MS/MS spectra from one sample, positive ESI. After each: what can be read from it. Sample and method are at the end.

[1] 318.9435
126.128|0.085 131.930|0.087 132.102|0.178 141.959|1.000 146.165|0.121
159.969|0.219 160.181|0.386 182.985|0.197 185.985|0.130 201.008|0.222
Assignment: Likely inorganic or metal-containing ion.

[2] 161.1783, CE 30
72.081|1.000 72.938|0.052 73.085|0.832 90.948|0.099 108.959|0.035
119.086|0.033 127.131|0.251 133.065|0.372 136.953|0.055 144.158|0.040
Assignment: Fragments with one fitting formula: 72.081 C4H10N+.

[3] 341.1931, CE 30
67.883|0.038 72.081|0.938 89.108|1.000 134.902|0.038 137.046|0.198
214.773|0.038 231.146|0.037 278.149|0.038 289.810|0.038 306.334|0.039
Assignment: Fragments with one fitting formula: 137.046 C5H5N4O+, 89.108 C4H13N2+, 72.081 C4H10N+. Tentative formulas, best first: C14H25N6O4+ (score 0.20, explains 49%).

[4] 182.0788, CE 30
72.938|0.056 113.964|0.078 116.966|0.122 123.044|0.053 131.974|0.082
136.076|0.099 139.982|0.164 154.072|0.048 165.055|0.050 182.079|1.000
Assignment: Unknown.

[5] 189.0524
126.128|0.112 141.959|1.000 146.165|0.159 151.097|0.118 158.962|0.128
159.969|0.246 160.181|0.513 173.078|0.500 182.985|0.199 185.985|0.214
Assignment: Best ion formula, uncertain: C6H14KO4+. Another ion of the same compound would help confirm this. Much of the strong signal is not assigned to this ion.

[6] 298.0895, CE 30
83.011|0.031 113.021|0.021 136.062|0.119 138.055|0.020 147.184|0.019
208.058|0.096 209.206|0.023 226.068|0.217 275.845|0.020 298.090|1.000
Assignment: Best ion formula, uncertain: C11H17NNaO7+.
Peaks: 83.011: C2H4NaO2+; 113.021: C3H6NaO3+ (C8H11NO4 lost); 136.062: C4H10NO4+ (C7H7NaO3 lost); 138.055: C7H8NO2+ (C4H9NaO5 lost); 208.058: C8H11NNaO4+ (C3H6O3 lost); 226.068: C8H13NNaO5+ (C3H4O2 lost); 298.090: C11H17NNaO7+ precursor
Ranked candidates for C11H17NO7 [M+Na]+: CC(O)=NC1C2OCC(O2)C(O)C1OC(C)C(=O)O 34%; CC(=O)NC1C2COC(O2)C(O)C1OC(C)C(=O)O 4%; something else 62%

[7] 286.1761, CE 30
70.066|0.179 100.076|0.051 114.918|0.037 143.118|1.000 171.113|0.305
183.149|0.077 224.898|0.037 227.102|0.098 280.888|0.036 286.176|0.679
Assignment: Best ion formula, uncertain: C13H24N3O4+.
Peaks: 70.066: C4H8N+; 100.076: C5H10NO+ (C8H14N2O3 lost); 143.118: C7H15N2O+ (C6H9NO3 lost); 171.113: C8H15N2O2+ (C5H9NO2 lost); 183.149: C10H19N2O+ (C3H5NO3 lost); 227.102: C10H15N2O4+ (C3H9N lost); 286.176: C13H24N3O4+ precursor

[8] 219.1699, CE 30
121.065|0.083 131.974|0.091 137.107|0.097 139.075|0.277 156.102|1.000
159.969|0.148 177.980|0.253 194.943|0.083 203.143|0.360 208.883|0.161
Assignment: No confident match or formula.

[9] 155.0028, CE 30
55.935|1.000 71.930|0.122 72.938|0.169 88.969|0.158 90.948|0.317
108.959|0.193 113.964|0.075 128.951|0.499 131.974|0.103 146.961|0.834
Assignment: Likely inorganic or metal-containing ion.

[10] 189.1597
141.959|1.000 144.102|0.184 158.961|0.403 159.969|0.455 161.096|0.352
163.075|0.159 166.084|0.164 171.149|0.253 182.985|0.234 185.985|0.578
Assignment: Best ion formula, uncertain: C9H21N2O2+. A better scan would help confirm this. Much of the strong signal is not assigned to this ion.

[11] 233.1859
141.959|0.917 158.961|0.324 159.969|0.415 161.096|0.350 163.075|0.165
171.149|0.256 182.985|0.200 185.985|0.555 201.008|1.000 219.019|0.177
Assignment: Unassigned.

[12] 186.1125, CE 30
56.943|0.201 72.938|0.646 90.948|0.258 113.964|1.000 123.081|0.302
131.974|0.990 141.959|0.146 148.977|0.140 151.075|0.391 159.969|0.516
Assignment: Best ion formula, uncertain: C9H16NO3+. Much of the strong signal is not assigned to this ion.

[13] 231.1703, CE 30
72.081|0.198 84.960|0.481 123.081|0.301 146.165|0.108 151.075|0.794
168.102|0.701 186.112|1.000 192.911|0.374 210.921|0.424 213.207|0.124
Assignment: Best ion formula, uncertain: C11H23N2O3+. This spectrum alone may not be enough to confirm it.

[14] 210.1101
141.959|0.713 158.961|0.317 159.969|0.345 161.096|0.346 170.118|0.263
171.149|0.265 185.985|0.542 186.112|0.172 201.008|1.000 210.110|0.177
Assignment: Not annotated.

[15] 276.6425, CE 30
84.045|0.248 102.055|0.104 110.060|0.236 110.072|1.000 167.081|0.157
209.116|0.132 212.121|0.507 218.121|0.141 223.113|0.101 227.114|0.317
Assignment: No confident match or formula.
